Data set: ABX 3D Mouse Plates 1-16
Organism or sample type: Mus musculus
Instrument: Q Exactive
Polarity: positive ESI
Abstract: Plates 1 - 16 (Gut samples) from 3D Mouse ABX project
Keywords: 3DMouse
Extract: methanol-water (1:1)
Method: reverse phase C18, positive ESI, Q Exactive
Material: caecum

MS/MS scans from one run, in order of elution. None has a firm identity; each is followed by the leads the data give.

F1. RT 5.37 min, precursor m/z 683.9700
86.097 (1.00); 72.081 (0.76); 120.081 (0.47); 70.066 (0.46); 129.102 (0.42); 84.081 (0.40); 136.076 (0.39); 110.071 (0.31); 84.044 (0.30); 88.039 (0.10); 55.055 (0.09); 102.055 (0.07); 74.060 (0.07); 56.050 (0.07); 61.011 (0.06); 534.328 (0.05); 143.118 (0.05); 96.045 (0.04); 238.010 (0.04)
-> By mass alone: 136.076 C8H10NO+, 120.081 C8H10N+, 110.071 C5H8N3+, 102.055 C4H8NO2+, 88.039 C3H6NO2+, 86.097 C5H12N+, 84.081 C5H10N+, 84.044 C4H6NO+, 74.060 C3H8NO+, 72.081 C4H10N+, 70.066 C4H8N+, 56.050 C3H6N+, 55.055 C4H7+.

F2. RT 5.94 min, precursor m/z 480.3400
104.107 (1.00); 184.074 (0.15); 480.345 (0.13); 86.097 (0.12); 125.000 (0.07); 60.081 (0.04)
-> By mass alone: 104.107 C5H14NO+, 86.097 C5H12N+.

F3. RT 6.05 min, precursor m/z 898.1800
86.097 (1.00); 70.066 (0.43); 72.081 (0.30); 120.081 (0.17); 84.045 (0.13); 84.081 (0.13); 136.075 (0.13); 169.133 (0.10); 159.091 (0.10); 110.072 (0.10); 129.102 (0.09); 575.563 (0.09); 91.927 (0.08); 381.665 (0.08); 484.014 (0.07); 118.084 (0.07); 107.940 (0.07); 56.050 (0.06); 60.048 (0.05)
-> By mass alone: 159.091 C10H11N2+, 120.081 C8H10N+, 110.072 C5H8N3+, 86.097 C5H12N+, 84.081 C5H10N+, 84.045 C4H6NO+, 72.081 C4H10N+, 70.066 C4H8N+, 56.050 C3H6N+.

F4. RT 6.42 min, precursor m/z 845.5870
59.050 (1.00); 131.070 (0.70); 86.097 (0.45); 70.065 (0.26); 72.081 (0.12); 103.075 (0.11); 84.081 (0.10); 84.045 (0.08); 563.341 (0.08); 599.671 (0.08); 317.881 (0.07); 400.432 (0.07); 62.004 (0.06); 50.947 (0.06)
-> By mass alone: 131.070 C6H11O3+, 103.075 C5H11O2+, 86.097 C5H12N+, 84.081 C5H10N+, 84.045 C4H6NO+, 72.081 C4H10N+, 70.065 C4H8N+, 59.050 C3H7O+.

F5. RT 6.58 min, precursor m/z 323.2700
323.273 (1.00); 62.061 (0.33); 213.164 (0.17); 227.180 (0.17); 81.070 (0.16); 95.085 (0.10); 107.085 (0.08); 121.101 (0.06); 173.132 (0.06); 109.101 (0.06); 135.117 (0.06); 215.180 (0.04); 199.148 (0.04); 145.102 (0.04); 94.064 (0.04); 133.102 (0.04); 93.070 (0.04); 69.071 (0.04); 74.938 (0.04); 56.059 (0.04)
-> Ranked ion formulas (unconfirmed): C19H35N2O2+ (81% of fragment height). Assuming C19H35N2O2+: fragments: 227.180 C17H23+, 215.180 C16H23+, 213.164 C16H21+, 173.132 C13H17+, 145.102 C11H13+, 135.117 C10H15+, 133.102 C10H13+, 121.101 C9H13+, 109.101 C8H13+, 107.085 C8H11+, 95.085 C7H11+, 93.070 C7H9+, 81.070 C6H9+, 69.071 C5H9+, 62.061 C2H8NO+.

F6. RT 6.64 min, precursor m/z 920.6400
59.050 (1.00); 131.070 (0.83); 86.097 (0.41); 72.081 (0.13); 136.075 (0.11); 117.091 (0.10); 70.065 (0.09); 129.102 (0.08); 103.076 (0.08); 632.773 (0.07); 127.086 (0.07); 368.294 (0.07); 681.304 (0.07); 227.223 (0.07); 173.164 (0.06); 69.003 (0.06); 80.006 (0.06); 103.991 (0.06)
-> By mass alone: 136.075 C8H10NO+, 131.070 C6H11O3+, 117.091 C6H13O2+, 103.076 C5H11O2+, 86.097 C5H12N+, 72.081 C4H10N+, 70.065 C4H8N+, 59.050 C3H7O+.

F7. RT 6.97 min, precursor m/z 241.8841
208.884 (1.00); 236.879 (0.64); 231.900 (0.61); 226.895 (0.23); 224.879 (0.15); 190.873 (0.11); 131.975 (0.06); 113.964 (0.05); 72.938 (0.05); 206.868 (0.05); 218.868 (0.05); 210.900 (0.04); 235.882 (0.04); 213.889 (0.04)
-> Likely inorganic or metal-containing ion.

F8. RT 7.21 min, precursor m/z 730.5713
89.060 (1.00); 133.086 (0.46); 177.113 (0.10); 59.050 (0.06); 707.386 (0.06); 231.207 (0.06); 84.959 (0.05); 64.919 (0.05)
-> [M+NH4]+ of C37H76O12; a weak lead is CCCCCCCCCCCCCCCOCCOCCOCCOCCOCCOCCOCCOCCOCCOCCOCCO or something close to it.
Structure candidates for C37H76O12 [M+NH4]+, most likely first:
- CCCCCCCCCCCCCCCOCCOCCOCCOCCOCCOCCOCCOCCOCCOCCOCCO: 51%
- not listed: 49%
Fragment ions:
- 59.050: C3H7O+
- 89.060: C4H9O2+
- 133.086: C6H13O3+
- 177.113: C8H17O4+

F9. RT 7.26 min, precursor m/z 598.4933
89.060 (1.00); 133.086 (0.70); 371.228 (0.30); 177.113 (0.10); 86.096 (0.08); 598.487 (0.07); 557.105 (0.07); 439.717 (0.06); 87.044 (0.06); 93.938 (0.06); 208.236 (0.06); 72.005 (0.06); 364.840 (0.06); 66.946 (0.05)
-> By mass alone: 133.086 C6H13O3+, 89.060 C4H9O2+, 87.044 C4H7O2+, 86.096 C5H12N+.

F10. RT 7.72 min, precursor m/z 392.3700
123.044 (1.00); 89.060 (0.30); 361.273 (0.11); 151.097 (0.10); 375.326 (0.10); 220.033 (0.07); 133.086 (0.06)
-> By mass alone: 151.097 C6H15O4+, 133.086 C6H13O3+, 123.044 C7H7O2+, 89.060 C4H9O2+.
